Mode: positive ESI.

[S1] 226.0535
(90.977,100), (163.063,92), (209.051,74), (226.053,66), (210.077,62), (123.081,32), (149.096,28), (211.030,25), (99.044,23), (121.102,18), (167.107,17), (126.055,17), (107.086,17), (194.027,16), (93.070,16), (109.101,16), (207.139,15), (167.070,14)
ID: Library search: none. Formula: undetermined. Losses from the precursor: CH4O to 194.027. By mass alone: 126.055 C6H8NO2+, 123.081 C8H11O+, 107.086 C8H11+, 99.044 C5H7O2+, 93.070 C7H9+. Retention time: 102 s.

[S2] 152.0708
(110.060,100) (C6H8NO+ (C2H2O lost)), (128.020,26), (100.025,13), (152.071,11) (C8H10NO2+ precursor), (111.064,7), (130.017,7), (129.020,6), (105.003,5), (110.009,5), (82.014,4), (89.060,3), (102.022,3), (93.070,3), (101.025,3), (86.993,3), (111.081,3), (135.081,3), (95.049,3)
ID: [M+H]+ of C8H9NO2; probably Acetaminophen, CC(=O)Nc1ccc(O)cc1 or a near isomer. Likely class: Phenols. (p = 0.88). Retention time: 104 s.
Ranked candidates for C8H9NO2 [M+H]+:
  Acetaminophen, CC(=O)Nc1ccc(O)cc1 0.47
  something else 0.53

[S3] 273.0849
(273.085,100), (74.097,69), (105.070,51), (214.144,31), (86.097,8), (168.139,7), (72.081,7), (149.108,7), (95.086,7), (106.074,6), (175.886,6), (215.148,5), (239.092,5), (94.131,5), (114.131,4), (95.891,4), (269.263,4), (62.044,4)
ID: Composition C12H14N2NaO4+; not identified further. This ion alone may not settle the call. Retention time: 105 s.

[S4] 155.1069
(140.035,100), (99.044,89) (C5H7O2+ (C4H8 lost)), (95.086,45) (C7H11+ (C2H4O2 lost)), (97.065,42) (C6H9O+ (C3H6O lost)), (112.039,41), (111.081,33) (C7H11O+ (C2H4O lost)), (141.038,29), (71.050,28) (C4H7O+ (C5H8O lost)), (93.070,25) (C7H9+ (C2H6O2 lost)), (109.101,25) (C8H13+ (CH2O2 lost)), (95.049,21) (C6H7O+ (C3H8O lost)), (155.107,20) (C9H15O2+ precursor), (67.055,19) (C5H7+ (C4H8O2 lost)), (137.097,18) (C9H13O+ (H2O lost)), (69.070,18) (C5H9+ (C4H6O2 lost)), (126.092,15), (113.964,14), (110.060,13)
ID: C9H15O2+; most likely C9H14O2 as [M+H]+. No structure assigned. (p = 0.89). Retention time: 110 s.

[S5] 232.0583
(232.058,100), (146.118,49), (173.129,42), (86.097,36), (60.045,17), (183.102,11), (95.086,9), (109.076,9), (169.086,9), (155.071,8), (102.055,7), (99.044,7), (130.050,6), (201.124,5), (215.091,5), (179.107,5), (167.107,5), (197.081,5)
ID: Composition C10H11NNaO4+; not identified further. This ion alone may not settle the call. Much of the strong signal is not assigned to this ion. Retention time: 111 s.

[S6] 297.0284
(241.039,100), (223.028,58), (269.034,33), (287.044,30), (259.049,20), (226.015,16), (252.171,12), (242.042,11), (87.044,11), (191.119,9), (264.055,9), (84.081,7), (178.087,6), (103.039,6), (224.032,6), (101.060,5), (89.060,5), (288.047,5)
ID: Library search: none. Candidate ion formulas, none certain: C12H10ClN2O5+ 0.16. Losses from the precursor: CO to 269.034, C2H2O3 to 223.028. By mass alone: 103.039 C4H7O3+, 87.044 C4H7O2+, 84.081 C5H10N+. Retention time: 111 s.

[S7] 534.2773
(143.071,100) (C7H11O3+), (113.060,21) (C6H9O2+), (85.029,19) (C4H5O2+), (185.081,18) (C9H13O4+), (87.044,15) (C4H7O2+), (167.070,13) (C9H11O3+), (101.060,13) (C5H9O2+), (243.123,12) (C12H19O5+), (144.074,9), (139.076,8) (C8H11O2+), (59.050,8) (C3H7O+), (81.034,6) (C5H5O+), (261.134,6) (C12H21O6+), (97.029,5) (C5H5O2+), (155.071,5) (C8H11O3+), (127.039,4) (C6H7O3+), (161.081,4) (C7H13O4+), (337.187,3)
ID: Tentative composition C21H44NO14+. (p = 0.66). Retention time: 112 s.

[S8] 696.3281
(143.071,100) (C7H11O3+), (85.029,34) (C4H5O2+), (97.029,21) (C5H5O2+), (101.060,19) (C5H9O2+), (185.081,15) (C9H13O4+), (161.081,10) (C7H13O4+), (111.044,10) (C6H7O2+), (144.074,7), (167.070,7) (C9H11O3+), (127.039,6) (C6H7O3+), (203.092,6) (C9H15O5+), (87.044,6) (C4H7O2+), (59.050,5) (C3H7O+), (243.123,4) (C12H19O5+), (81.034,4) (C5H5O+), (109.029,4), (119.071,3), (261.133,3)
ID: Tentative composition C27H54NO19+. (p = 0.67). Retention time: 112 s.

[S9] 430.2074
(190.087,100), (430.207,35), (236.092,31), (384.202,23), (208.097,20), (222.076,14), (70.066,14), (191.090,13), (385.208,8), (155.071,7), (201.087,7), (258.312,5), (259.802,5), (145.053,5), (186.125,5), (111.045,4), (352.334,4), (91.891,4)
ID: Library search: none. Formula: undetermined. Losses from the precursor: CH2O2 to 384.202. By mass alone: 155.071 C8H11O3+, 70.066 C4H8N+. Retention time: 113 s.

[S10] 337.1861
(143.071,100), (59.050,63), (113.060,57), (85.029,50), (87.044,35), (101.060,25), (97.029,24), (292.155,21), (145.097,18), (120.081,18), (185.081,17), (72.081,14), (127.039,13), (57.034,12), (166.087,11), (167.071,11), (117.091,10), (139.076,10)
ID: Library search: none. Formula: undetermined. By mass alone: 166.087 C9H12NO2+, 145.097 C6H13N2O2+, 143.071 C7H11O3+, 127.039 C6H7O3+, 120.081 C8H10N+, 117.091 C6H13O2+, 113.060 C6H9O2+, 101.060 C5H9O2+, 97.029 C5H5O2+, 87.044 C4H7O2+, 85.029 C4H5O2+, 72.081 C4H10N+, 59.050 C3H7O+, 57.034 C3H5O+. Commonly read as 120.081 (phenylalanine immonium), though other structures fit. Retention time: 114 s.

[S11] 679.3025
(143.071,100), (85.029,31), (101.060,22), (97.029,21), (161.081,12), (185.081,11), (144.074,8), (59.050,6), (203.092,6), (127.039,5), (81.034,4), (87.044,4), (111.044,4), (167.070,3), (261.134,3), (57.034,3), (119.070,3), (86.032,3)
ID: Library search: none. Candidate ion formulas, none certain: C27H51O19+ 0.78; C38H48O9P+ 0.08. If right, neutral C27H50O19, [M+H]+. If C27H51O19+: main product ions: 203.092 C9H15O5+, 185.081 C9H13O4+, 161.081 C7H13O4+, 143.071 C7H11O3+, 127.039 C6H7O3+, 111.044 C6H7O2+, 101.060 C5H9O2+, 97.029 C5H5O2+, 87.044 C4H7O2+, 85.029 C4H5O2+, 81.034 C5H5O+, 59.050 C3H7O+. Retention time: 114 s.

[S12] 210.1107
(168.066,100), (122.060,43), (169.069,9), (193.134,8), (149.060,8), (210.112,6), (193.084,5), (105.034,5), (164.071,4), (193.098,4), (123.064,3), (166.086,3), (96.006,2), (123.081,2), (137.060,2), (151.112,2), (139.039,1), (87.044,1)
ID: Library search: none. Formula: undetermined. Retention time: 115 s.

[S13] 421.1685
(421.168,100) (C16H30NaO11+ precursor), (139.039,35) (C7H7O3+), (123.044,18) (C7H7O2+), (291.086,11), (165.055,8) (C9H9O3+), (361.147,6) (C14H26NaO9+ (C2H4O2 lost)), (147.045,5) (C9H7O2+), (403.158,3) (C16H28NaO10+ (H2O lost)), (91.891,3), (287.109,2), (207.065,1), (332.384,1), (71.952,1), (154.168,1), (189.857,1), (163.040,1), (157.092,1), (151.069,1)
ID: C16H30NaO11+; most likely C16H30O11 as [M+Na]+. No structure assigned. This ion alone may not settle the call. (p = 0.82). Retention time: 116 s.

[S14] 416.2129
(155.070,100) (C8H11O3+), (173.081,21) (C8H13O4+), (99.044,17) (C5H7O2+), (229.155,13), (86.097,11), (81.034,11) (C5H5O+), (125.060,11) (C7H9O2+), (111.044,10) (C6H7O2+), (205.107,9) (C9H17O5+), (95.049,8) (C6H7O+), (70.066,8), (127.076,7) (C7H11O2+), (156.074,7), (141.055,7) (C7H9O3+), (97.028,5) (C5H5O2+), (72.081,5), (75.044,5) (C3H7O2+), (84.081,4)
ID: C16H34NO11+; most likely C16H30O11 as [M+NH4]+. No structure assigned. Likely class: Organooxygen compounds. (p = 0.87). Retention time: 117 s.

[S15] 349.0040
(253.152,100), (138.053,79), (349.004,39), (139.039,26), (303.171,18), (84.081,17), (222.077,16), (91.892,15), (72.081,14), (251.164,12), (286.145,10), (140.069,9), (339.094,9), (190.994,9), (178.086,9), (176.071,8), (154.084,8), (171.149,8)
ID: Tentative composition C11H10N4NaO4S2+. This ion alone may not settle the call. Retention time: 118 s.

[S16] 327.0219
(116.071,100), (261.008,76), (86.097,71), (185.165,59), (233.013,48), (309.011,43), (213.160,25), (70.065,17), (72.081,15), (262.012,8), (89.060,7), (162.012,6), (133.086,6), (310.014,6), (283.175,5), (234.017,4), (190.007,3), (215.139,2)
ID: Tentative composition C11H11N4O4S2+. A better scan would help confirm this. Retention time: 118 s.

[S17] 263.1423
(104.053,100) (C4H10NS+ (C7H13NO3 lost)), (56.050,46) (C3H6N+), (263.141,14) (C11H23N2O3S+ precursor), (122.071,10), (120.081,10) (C8H10N+ (C3H13NO3S lost)), (215.139,10) (C10H19N2O3+ (CH4S lost)), (188.071,9), (61.011,9) (C2H5S+), (116.071,8) (C5H10NO2+ (C6H13NOS lost)), (86.097,7) (C5H12N+ (C6H11NO3S lost)), (141.091,6) (C8H13O2+ (C3H10N2OS lost)), (209.118,4), (245.093,4), (132.102,4), (189.075,4), (165.091,3), (130.087,3), (105.056,3)
ID: C11H23N2O3S+; most likely C11H22N2O3S as [M+H]+. No structure assigned. (p = 0.97). Retention time: 120 s.
Ranked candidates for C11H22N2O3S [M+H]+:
  Met-Leu, CSCCC(N)C(=O)NC(CC(C)C)C(=O)O 0.21
  methionylisoleucine, CCC(C)C(NC(=O)C(N)CCSC)C(=O)O 0.16
  something else 0.63

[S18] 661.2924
(143.071,100) (C7H11O3+), (85.029,36) (C4H5O2+), (101.060,22) (C5H9O2+), (97.029,22) (C5H5O2+), (127.039,14) (C6H7O3+), (161.081,13) (C7H13O4+), (185.081,9) (C9H13O4+), (59.050,7) (C3H7O+), (144.074,6), (57.034,5) (C3H5O+), (99.044,4) (C5H7O2+), (203.092,4), (113.060,4), (145.050,3), (167.071,3), (119.071,3), (81.034,3), (261.134,3)
ID: Tentative composition C27H49O18+. (p = 0.81). Retention time: 120 s.

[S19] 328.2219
(116.071,100) (C5H10NO2+), (86.097,69) (C5H12N+), (185.165,57) (C10H21N2O+ (C6H9NO3 lost)), (72.081,26) (C4H10N+), (213.160,24) (C11H21N2O2+ (C5H9NO2 lost)), (70.065,12) (C4H8N+), (186.169,7), (220.029,5), (117.074,5), (187.145,4) (C9H19N2O2+ (C7H11NO2 lost)), (87.100,3), (89.060,3), (214.164,3), (283.176,3), (127.039,2), (133.086,2), (215.139,2), (262.011,2)
ID: [M+H]+ of C16H29N3O4; a weak lead is Leu-Val-Pro, CC(C)CC(N)C(=O)NC(C(=O)N1CCCC1C(=O)O)C(C)C or something close to it. Likely class: Carboxylic acids and derivatives. (p = 0.52). Retention time: 120 s.
Ranked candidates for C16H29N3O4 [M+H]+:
  Ile-Val-Pro, CCC(C)C(N)C(=O)NC(C(=O)N1CCCC1C(=O)O)C(C)C 0.10
  Val-Ile-Pro, CCC(C)C(NC(=O)C(N)C(C)C)C(=O)N1CCCC1C(=O)O 0.08
  Leu-Val-Pro, CC(C)CC(N)C(=O)NC(C(=O)N1CCCC1C(=O)O)C(C)C 0.06
  Val-Leu-Pro, CC(C)CC(NC(=O)C(N)C(C)C)C(=O)N1CCCC1C(=O)O 0.04
  something else 0.72

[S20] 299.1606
(89.060,100) (C4H9O2+), (133.086,57) (C6H13O3+ (C8H10N2O2 lost)), (283.175,45), (116.071,34) (C5H10NO2+ (C9H13NO3 lost)), (177.113,15) (C8H17O4+ (C6H6N2O lost)), (166.087,12) (C9H12NO2+ (C5H11NO3 lost)), (86.097,12) (C5H12N+), (183.102,11) (C10H15O3+ (C4H8N2O2 lost)), (157.134,10) (C8H17N2O+ (C6H6O4 lost)), (212.092,9) (C10H14NO4+ (C4H9NO lost)), (70.065,8) (C4H8N+), (87.044,6) (C4H7O2+), (84.081,6) (C5H10N+), (86.060,6) (C4H8NO+), (208.097,6) (C11H14NO3+ (C3H9NO2 lost)), (281.137,6), (247.133,5), (242.139,5) (C12H20NO4+ (C2H3NO lost))
ID: Tentative composition C14H23N2O5+. This ion alone may not settle the call. (p = 0.57). Retention time: 122 s.

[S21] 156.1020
(156.102,100) (C8H14NO2+ precursor), (97.065,50) (C6H9O+ (C2H5NO lost)), (111.081,41) (C7H11O+ (CH3NO lost)), (125.003,37), (95.086,32) (C7H11+ (CH3NO2 lost)), (106.992,32), (72.081,23) (C4H10N+ (C4H4O2 lost)), (139.076,23) (C8H11O2+ (NH3 lost)), (93.070,22) (C7H9+ (CH5NO2 lost)), (95.049,22) (C6H7O+ (C2H7NO lost)), (69.070,21) (C5H9+ (C3H5NO2 lost)), (71.049,20) (C4H7O+ (C4H7NO lost)), (128.107,13) (C7H14NO+ (CO lost)), (99.044,13) (C5H7O2+ (C3H7N lost)), (109.101,13), (67.055,13) (C5H7+ (C3H7NO2 lost)), (58.066,11) (C3H8N+ (C5H6O2 lost)), (138.092,11) (C8H12NO+ (H2O lost))
ID: C8H14NO2+; most likely C8H13NO2 as [M+H]+. No structure assigned. (p = 0.77). Retention time: 124 s.

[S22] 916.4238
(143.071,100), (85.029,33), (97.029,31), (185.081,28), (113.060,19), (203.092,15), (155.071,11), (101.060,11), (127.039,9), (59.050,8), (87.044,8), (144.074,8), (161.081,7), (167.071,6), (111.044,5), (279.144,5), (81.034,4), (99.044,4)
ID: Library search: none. Formula: undetermined. By mass alone: 161.081 C7H13O4+, 155.071 C8H11O3+, 143.071 C7H11O3+, 127.039 C6H7O3+, 113.060 C6H9O2+, 111.044 C6H7O2+, 101.060 C5H9O2+, 97.029 C5H5O2+, 87.044 C4H7O2+, 85.029 C4H5O2+, 59.050 C3H7O+. Retention time: 124 s.

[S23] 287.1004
(287.100,100) (C13H16N2NaO4+ precursor), (270.074,21) (C13H13NNaO4+ (NH3 lost)), (123.053,14) (C4H8N2NaO+ (C9H8O3 lost)), (116.071,8) (C5H10NO2+ (C8H6NNaO2 lost)), (152.032,8) (C5H7NNaO3+ (C8H9NO lost)), (151.048,7) (C5H8N2NaO2+ (C8H8O2 lost)), (169.059,6) (C5H10N2NaO3+ (C8H6O lost)), (129.103,5) (C6H13N2O+ (C7H3NaO3 lost)), (242.079,4) (C12H13NNaO3+ (CH3NO lost)), (271.077,3), (143.118,3), (86.097,2) (C5H12N+), (72.081,2) (C4H10N+), (159.042,1) (C8H8NaO2+ (C5H8N2O2 lost)), (70.065,1) (C4H8N+), (132.102,1), (241.095,1) (C12H14N2NaO2+ (CH2O2 lost)), (171.113,1)
ID: [M+Na]+ of C13H16N2O4, probably Phenylacetylglutamine, NC(=O)CCC(NC(=O)Cc1ccccc1)C(=O)O. Likely class: Carboxylic acids and derivatives. (p = 0.88). Retention time: 125 s.
Ranked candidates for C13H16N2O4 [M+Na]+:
  Phenylacetylglutamine, NC(=O)CCC(NC(=O)Cc1ccccc1)C(=O)O 0.88
  something else 0.12

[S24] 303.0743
(137.060,100) (C8H9O2+ (C5H7KN2O2 lost)), (148.061,11) (C5H10NO4+ (C8H6KN lost)), (128.107,10) (C7H14NO+ (C6H2KNO3 lost)), (303.075,9) (C13H16KN2O4+ precursor), (86.097,8) (C5H12N+), (138.063,7), (130.050,5) (C5H8NO3+ from *C(CCC(N)=O)C(=O)O), (157.134,4), (251.128,4), (125.060,3), (172.024,3), (84.045,3), (269.139,3), (209.118,2), (102.055,2), (127.076,2), (91.890,2), (144.030,2)
ID: [M+K]+ of C13H16N2O4, probably Phenylacetylglutamine, NC(=O)CCC(NC(=O)Cc1ccccc1)C(=O)O. Likely class: Carboxylic acids and derivatives. This ion alone may not settle the call. (p = 0.88). Retention time: 125 s.

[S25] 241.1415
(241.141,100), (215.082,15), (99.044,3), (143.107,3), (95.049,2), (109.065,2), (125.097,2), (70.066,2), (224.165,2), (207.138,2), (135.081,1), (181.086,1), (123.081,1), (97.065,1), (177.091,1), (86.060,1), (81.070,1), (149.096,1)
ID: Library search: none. Formula: undetermined. By mass alone: 143.107 C8H15O2+, 70.066 C4H8N+. Retention time: 125 s.

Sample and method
Species: Homo sapiens
Mass spectrometer: Q Exactive
Study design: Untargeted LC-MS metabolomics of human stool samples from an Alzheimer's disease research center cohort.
Material: stool
Study: U19 Stanford ADRC Samples
